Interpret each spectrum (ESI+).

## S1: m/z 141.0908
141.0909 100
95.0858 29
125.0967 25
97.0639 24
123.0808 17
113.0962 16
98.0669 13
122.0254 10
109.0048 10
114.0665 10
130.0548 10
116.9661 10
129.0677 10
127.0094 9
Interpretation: Composition C8H13O2+; not identified further. RT 1.9 min.

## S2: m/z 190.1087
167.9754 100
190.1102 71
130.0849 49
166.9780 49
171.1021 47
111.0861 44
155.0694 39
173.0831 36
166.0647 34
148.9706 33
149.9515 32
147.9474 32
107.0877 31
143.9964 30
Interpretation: Mass differences fit NH3 to 173.0831. No formula scored well. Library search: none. RT 1.9 min.

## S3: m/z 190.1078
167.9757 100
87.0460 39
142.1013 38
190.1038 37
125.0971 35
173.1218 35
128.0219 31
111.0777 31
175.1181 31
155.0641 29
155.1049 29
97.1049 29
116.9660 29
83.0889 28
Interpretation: Tentative composition C8H16NO4+. A better scan would help confirm this. Much of the strong signal is not assigned to this ion. RT 1.9 min.

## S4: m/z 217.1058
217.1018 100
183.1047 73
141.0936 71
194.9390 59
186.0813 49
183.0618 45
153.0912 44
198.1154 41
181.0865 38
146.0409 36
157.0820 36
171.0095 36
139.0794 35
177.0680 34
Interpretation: No formula scored well. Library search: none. RT 1.9 min.

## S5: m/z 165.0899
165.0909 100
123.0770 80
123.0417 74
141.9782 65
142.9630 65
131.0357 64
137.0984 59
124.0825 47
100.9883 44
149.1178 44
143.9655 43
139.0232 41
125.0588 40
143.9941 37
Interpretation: Mass differences fit C3H6 to 123.0417. No formula scored well. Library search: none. RT 2.0 min.

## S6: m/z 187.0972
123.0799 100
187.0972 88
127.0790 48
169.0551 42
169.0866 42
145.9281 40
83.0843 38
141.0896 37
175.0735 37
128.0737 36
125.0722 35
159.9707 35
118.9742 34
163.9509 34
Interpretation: C9H15O4+; most likely C9H14O4 as [M+H]+. No structure assigned. Much of the strong signal is not assigned to this ion. RT 2.0 min.

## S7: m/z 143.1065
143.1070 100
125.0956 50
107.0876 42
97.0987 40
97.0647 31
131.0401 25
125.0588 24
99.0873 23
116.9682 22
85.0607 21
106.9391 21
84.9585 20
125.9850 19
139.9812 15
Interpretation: Composition C8H15O2+; not identified further. RT 2.0 min.

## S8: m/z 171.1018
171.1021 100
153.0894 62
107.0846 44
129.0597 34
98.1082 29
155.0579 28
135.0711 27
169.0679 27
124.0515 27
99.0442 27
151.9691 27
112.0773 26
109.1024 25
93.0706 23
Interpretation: Tentative composition C9H15O3+. RT 2.0 min.

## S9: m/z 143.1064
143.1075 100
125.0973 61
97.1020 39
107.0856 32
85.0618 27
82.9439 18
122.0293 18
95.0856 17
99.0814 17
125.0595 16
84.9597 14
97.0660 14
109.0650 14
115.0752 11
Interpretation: Composition C8H15O2+; not identified further. RT 2.0 min.

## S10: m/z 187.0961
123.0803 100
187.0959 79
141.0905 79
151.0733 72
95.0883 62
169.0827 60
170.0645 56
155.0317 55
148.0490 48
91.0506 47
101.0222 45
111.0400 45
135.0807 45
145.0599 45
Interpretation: Tentative composition C9H15O4+. Much of the strong signal is not assigned to this ion. RT 2.0 min.

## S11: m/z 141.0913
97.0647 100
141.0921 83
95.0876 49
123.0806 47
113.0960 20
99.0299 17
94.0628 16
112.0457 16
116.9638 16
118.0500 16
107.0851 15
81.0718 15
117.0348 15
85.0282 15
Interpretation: Composition C8H13O2+; not identified further. RT 2.1 min.

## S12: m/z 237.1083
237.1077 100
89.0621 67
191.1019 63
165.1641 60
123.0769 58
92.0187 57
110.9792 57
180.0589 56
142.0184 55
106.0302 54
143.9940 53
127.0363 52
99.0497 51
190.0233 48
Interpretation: Mass differences fit CH2O2 to 191.1019. No formula scored well. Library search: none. RT 2.1 min.

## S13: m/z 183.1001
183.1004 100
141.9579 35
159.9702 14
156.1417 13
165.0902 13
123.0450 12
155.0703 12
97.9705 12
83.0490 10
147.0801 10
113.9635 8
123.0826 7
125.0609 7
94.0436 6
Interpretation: Mass differences fit H2O to 165.0902. Fragments with one fitting formula: 123.0450 C7H7O2+. No formula scored well. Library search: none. RT 2.1 min.

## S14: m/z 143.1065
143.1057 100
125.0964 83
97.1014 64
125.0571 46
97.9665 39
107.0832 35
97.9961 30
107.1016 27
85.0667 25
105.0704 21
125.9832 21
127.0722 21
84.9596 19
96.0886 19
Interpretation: Composition C8H15O2+; not identified further. RT 2.1 min.

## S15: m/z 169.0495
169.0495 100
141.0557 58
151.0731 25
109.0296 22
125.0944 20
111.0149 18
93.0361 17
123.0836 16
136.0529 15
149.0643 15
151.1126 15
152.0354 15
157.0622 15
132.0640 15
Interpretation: Composition C8H9O4+; not identified further. Much of the strong signal is not assigned to this ion. RT 2.1 min.

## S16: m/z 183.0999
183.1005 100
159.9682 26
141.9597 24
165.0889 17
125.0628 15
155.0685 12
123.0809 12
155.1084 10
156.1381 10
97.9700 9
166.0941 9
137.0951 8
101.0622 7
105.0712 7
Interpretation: Mass differences fit H2O to 165.0889, C2H4 to 155.0685, CH2O2 to 137.0951. No formula scored well. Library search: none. RT 2.1 min.

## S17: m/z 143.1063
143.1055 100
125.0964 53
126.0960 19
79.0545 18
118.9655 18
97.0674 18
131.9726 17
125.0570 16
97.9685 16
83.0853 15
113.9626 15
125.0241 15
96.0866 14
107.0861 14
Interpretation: C8H15O2+; most likely C8H14O2 as [M+H]+. No structure assigned. RT 2.1 min.

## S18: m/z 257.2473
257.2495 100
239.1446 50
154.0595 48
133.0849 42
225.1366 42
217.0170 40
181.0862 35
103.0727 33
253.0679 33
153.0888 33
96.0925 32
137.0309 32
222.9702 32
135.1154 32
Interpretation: Tentative composition C16H33O2+. A better scan would help confirm this. Much of the strong signal is not assigned to this ion. RT 2.1 min.

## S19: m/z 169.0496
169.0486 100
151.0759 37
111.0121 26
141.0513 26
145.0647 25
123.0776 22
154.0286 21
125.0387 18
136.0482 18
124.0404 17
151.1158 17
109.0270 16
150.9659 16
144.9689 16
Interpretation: Tentative composition C8H9O4+. Much of the strong signal is not assigned to this ion. RT 2.2 min.

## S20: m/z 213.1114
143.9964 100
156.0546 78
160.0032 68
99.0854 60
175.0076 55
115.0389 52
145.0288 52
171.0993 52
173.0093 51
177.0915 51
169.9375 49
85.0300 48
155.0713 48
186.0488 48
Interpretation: Fragments with one fitting formula: 115.0389 C5H7O3+. No formula scored well. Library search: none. RT 2.2 min.

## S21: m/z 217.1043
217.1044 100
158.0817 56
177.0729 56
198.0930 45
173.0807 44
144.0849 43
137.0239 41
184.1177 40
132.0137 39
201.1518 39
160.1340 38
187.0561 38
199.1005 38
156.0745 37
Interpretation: Fragments with one fitting formula: 158.0817 C7H12NO3+. No formula scored well. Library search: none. RT 2.2 min.

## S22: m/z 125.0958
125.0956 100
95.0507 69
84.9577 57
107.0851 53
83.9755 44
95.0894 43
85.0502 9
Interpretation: Composition C8H13O+; not identified further. RT 2.2 min.

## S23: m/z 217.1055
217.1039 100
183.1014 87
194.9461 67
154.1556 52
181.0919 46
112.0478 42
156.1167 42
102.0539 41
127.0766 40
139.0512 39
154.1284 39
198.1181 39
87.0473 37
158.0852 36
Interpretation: No formula scored well. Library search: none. RT 2.2 min.

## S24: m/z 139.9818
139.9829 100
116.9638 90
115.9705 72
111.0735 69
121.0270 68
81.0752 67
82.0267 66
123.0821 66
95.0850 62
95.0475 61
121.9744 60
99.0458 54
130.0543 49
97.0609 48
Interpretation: No formula scored well. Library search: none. RT 2.3 min.

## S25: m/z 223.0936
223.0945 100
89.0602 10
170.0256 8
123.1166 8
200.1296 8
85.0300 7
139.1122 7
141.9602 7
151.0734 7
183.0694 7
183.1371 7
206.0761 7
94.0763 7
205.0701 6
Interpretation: Tentative composition C10H16NaO4+. Another ion of the same compound would help confirm this. RT 2.3 min.

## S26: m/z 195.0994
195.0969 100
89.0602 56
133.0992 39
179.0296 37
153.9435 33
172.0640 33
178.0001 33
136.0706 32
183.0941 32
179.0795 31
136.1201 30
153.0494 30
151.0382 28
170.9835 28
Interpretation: Fragments with one fitting formula: 89.0602 C4H9O2+. Commonly read as 89.0602 (polyethylene glycol unit), though other structures fit. No formula scored well. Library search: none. RT 2.3 min.

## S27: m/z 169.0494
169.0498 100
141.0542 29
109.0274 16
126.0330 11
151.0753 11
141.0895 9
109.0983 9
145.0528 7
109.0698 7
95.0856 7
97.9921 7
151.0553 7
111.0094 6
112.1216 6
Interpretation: Composition C8H9O4+; not identified further. RT 2.4 min.

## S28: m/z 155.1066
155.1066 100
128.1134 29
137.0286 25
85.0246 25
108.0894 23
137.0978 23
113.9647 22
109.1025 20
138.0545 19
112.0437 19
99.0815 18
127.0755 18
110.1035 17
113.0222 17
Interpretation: Composition C9H15O2+; not identified further. RT 2.5 min.

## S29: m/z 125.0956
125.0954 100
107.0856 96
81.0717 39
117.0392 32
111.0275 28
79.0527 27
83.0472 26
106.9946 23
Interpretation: Tentative composition C8H13O+. RT 2.5 min.

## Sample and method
Source: Homo sapiens
MS platform: maXis
Material: house floor surface swab
Data set: Amazon urbanization skin and environmental samples
